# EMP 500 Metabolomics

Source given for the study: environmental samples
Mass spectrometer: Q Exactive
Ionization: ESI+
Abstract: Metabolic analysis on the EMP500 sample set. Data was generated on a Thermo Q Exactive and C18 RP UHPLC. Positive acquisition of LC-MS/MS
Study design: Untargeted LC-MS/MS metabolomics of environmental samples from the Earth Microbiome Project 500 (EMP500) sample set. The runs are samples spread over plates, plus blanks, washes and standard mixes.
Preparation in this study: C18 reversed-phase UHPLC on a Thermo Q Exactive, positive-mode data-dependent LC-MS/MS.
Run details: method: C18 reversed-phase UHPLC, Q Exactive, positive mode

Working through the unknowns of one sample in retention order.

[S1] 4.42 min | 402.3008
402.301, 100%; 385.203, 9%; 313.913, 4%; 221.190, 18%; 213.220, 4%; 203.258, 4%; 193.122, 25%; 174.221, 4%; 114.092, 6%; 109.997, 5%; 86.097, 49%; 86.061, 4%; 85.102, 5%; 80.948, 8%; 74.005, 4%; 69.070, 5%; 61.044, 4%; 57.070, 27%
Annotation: Best ion formula, uncertain: C25H40NO3+.
Peak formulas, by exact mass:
- 402.301 C25H40NO3+ (precursor)
- 221.190 C15H25O+
- 193.122 C12H17O2+
- 114.092 C6H12NO+
- 86.097 C5H12N+
- 86.061 C4H8NO+
- 85.102 C6H13+
- 69.070 C5H9+
- 57.070 C4H9+

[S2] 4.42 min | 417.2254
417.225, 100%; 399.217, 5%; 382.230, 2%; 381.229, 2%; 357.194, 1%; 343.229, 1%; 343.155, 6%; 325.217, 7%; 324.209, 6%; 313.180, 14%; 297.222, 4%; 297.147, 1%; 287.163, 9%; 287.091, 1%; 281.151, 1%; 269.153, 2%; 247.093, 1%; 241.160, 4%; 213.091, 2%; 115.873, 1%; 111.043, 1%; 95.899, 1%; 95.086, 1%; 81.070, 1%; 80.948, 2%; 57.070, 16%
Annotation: Formula candidates: C24H33O6+ (87% of fragment height). If C24H33O6+: assigned ions: 399.217 C24H31O5+, 343.229 C22H31O3+, 343.155 C20H23O5+, 325.217 C22H29O2+, 313.180 C20H25O3+, 297.222 C21H29O+, 297.147 C19H21O3+, 287.163 C18H23O3+, 287.091 C16H15O5+, 269.153 C18H21O2+, 241.160 C17H21O+, 213.091 C14H13O2+, 111.043 C6H7O2+, 95.086 C7H11+, 81.070 C6H9+, 57.070 C4H9+. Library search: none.

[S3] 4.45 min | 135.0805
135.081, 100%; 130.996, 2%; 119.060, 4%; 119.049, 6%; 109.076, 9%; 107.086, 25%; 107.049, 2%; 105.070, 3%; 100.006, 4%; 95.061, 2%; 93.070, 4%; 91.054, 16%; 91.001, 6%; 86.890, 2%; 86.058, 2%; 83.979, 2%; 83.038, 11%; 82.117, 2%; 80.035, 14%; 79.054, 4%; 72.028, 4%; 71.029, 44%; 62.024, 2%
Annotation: Ion C9H11O+, likely [M+H]+ of C9H10O; structure open.

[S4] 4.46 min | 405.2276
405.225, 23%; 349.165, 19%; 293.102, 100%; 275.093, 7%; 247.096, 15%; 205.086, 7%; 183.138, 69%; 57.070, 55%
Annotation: Best ion formula, uncertain: C23H33O6+. Another ion of the same compound would help confirm this.
Peak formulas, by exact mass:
- 405.225 C23H33O6+ (precursor)
- 349.165 C19H25O6+ (loss of C4H8)
- 293.102 C15H17O6+
- 275.093 C15H15O5+
- 247.096 C14H15O4+
- 205.086 C12H13O3+
- 183.138 C11H19O2+
- 57.070 C4H9+

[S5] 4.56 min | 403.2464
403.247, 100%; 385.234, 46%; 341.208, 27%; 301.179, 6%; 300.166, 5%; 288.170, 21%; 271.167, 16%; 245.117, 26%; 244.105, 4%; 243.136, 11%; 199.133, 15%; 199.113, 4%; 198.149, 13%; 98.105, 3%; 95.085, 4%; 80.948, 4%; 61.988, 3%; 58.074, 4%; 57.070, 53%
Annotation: Fragments with one fitting formula: 95.085 C7H11+, 57.070 C4H9+. Formula candidates: C22H36NaO5+ (67% of fragment height). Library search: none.

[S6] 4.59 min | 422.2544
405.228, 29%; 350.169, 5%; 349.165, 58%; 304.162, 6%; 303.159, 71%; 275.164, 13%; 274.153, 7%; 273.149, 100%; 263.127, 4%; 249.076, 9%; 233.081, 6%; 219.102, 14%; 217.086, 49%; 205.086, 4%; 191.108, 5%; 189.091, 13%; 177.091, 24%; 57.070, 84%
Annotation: Ion C23H36NO6+, likely [M+NH4]+ of C23H32O6; structure open.
Peak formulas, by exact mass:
- 405.228 C23H33O6+ (loss of NH3)
- 349.165 C19H25O6+ (loss of C4H11N)
- 303.159 C18H23O4+
- 275.164 C17H23O3+
- 273.149 C17H21O3+
- 263.127 C15H19O4+
- 249.076 C13H13O5+
- 233.081 C13H13O4+
- 219.102 C13H15O3+
- 217.086 C13H13O3+
- 205.086 C12H13O3+
- 191.108 C12H15O2+
- 189.091 C12H13O2+
- 177.091 C11H13O2+
- 57.070 C4H9+

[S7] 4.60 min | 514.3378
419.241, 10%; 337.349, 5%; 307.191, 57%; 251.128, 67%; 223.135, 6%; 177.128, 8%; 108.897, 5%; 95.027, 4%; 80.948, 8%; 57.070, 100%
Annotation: Ion C27H48NO8+, likely [M+NH4]+ of C27H44O8; structure open.
Peak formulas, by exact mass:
- 307.191 C18H27O4+
- 251.128 C14H19O4+
- 177.128 C12H17O+
- 57.070 C4H9+

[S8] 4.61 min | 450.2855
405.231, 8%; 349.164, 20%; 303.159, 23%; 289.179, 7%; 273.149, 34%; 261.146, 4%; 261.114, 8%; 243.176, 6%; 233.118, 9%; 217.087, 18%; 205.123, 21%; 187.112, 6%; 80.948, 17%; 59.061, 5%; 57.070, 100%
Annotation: Best ion formula, uncertain: C25H40NO6+.
Peak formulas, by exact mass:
- 349.164 C19H25O6+
- 303.159 C18H23O4+
- 289.179 C18H25O3+
- 273.149 C17H21O3+
- 233.118 C14H17O3+
- 217.087 C13H13O3+
- 205.123 C13H17O2+
- 187.112 C13H15O+
- 57.070 C4H9+

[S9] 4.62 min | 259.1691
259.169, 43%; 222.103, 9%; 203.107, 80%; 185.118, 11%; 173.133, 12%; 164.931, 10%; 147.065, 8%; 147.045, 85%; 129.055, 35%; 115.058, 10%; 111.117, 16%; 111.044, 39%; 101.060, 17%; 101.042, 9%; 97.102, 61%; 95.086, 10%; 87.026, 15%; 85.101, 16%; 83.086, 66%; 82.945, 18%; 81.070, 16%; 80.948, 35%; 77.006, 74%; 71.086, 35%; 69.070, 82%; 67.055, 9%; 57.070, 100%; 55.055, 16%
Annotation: Best ion formula, uncertain: C17H23O2+.
Peak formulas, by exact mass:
- 259.169 C17H23O2+ (precursor)
- 203.107 C13H15O2+ (loss of C4H8)
- 173.133 C13H17+ (loss of C4H6O2)
- 147.045 C9H7O2+
- 111.117 C8H15+
- 111.044 C6H7O2+
- 101.060 C5H9O2+
- 97.102 C7H13+
- 95.086 C7H11+
- 85.101 C6H13+
- 83.086 C6H11+
- 81.070 C6H9+
- 71.086 C5H11+
- 69.070 C5H9+
- 67.055 C5H7+
- 57.070 C4H9+
- 55.055 C4H7+

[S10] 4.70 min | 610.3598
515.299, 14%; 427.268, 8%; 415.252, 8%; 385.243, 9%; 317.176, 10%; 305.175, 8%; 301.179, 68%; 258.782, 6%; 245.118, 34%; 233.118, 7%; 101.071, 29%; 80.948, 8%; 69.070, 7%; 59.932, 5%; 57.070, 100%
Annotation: Ion C32H52NO10+, likely [M+NH4]+ of C32H48O10; structure open.
Peak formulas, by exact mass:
- 515.299 C30H43O7+ (loss of C2H9NO3)
- 427.268 C23H39O7+
- 385.243 C17H37O9+
- 317.176 C19H25O4+
- 305.175 C18H25O4+
- 301.179 C19H25O3+
- 245.118 C15H17O3+
- 233.118 C14H17O3+
- 69.070 C5H9+
- 57.070 C4H9+

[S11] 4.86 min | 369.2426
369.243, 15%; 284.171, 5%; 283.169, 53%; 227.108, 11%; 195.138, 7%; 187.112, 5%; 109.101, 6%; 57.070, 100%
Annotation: Ion C24H33O3+, likely [M+H]+ of C24H32O3; structure open.
Peak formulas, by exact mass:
- 369.243 C24H33O3+ (precursor)
- 283.169 C19H23O2+ (loss of C5H10O)
- 227.108 C15H15O2+
- 195.138 C12H19O2+
- 187.112 C13H15O+
- 109.101 C8H13+
- 57.070 C4H9+

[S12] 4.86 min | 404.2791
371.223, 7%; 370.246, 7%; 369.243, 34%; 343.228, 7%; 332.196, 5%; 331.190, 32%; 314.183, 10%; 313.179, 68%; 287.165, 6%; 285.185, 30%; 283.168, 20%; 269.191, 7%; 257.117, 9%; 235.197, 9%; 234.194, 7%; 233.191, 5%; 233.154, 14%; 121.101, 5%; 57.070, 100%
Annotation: Best ion formula, uncertain: C24H38NO4+.
Peak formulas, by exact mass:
- 369.243 C24H33O3+ (loss of H2O + NH3)
- 343.228 C22H31O3+ (loss of C2H7NO)
- 331.190 C20H27O4+ (loss of C4H11N)
- 287.165 C18H23O3+
- 285.185 C19H25O2+
- 269.191 C19H25O+
- 233.191 C16H25O+
- 233.154 C15H21O2+
- 121.101 C9H13+
- 57.070 C4H9+

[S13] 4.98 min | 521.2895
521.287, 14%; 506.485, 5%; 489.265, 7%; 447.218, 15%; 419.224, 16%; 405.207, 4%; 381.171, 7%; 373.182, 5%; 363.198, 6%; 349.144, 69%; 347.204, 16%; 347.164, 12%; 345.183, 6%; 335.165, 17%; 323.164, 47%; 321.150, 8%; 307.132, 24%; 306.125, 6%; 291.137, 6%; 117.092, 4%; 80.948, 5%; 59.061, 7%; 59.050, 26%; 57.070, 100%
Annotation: Fragments with one fitting formula: 59.061 C2H7N2+, 59.050 C3H7O+, 57.070 C4H9+. No formula scored well. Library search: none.

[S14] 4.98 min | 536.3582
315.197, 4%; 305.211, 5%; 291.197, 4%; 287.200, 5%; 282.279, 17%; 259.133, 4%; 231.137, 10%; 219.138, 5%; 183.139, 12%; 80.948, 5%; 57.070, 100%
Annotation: Best ion formula, uncertain: C30H50NO7+.
Peak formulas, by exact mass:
- 315.197 C20H27O3+
- 305.211 C19H29O3+
- 291.197 C18H27O3+
- 287.200 C19H27O2+
- 282.279 C18H36NO+
- 259.133 C16H19O3+
- 231.137 C15H19O2+
- 219.138 C14H19O2+
- 183.139 C11H19O2+
- 57.070 C4H9+

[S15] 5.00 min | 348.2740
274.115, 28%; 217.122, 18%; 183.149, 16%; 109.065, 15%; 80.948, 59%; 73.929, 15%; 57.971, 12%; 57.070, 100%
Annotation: Best ion formula, uncertain: C18H38NO5+. A better scan would help confirm this.

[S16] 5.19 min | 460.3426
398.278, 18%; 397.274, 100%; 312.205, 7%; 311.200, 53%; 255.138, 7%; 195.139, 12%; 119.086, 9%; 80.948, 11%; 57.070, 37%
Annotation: Ion C28H46NO4+, likely [M+NH4]+ of C28H42O4; structure open.
Peak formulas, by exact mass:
- 397.274 C26H37O3+ (loss of C2H9NO)
- 195.139 C12H19O2+
- 119.086 C9H11+
- 57.070 C4H9+
